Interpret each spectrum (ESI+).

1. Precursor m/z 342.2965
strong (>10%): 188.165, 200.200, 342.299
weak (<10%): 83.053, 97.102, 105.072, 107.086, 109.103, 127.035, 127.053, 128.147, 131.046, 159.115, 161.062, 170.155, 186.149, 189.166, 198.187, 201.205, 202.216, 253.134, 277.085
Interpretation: Tentative composition C20H40NO3+. This scan alone may not settle the call. Estimated probability 0.73. RT = 260 s.
Annotated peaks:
97.102: C7H13+
107.086: C8H11+
186.149: C10H20NO2+
188.165: C10H22NO2+
200.200: C12H26NO+
202.216: C12H28NO+
342.299: C20H40NO3+ (precursor)

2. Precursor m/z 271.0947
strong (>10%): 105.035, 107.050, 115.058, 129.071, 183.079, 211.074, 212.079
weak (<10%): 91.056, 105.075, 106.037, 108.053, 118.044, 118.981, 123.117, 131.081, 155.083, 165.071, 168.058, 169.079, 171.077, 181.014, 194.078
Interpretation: Composition C16H15O4+; not identified further. This scan alone may not settle the call. RT = 270 s

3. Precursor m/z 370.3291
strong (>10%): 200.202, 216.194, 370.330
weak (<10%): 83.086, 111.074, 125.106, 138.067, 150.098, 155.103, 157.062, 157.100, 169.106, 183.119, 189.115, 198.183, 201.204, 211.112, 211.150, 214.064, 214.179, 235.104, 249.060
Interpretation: Low-mass fragments fit 83.086 C6H11+. RT = 263 s

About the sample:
Species: Mus musculus
Instrument: maXis 4G
Study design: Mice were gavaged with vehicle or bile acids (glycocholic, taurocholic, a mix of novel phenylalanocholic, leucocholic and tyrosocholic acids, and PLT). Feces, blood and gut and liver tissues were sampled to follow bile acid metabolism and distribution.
This injection: extract: methanol-water (7:3); treatment: vehicle; material: feces
Data set: Bile acids gavage experiment
MassIVE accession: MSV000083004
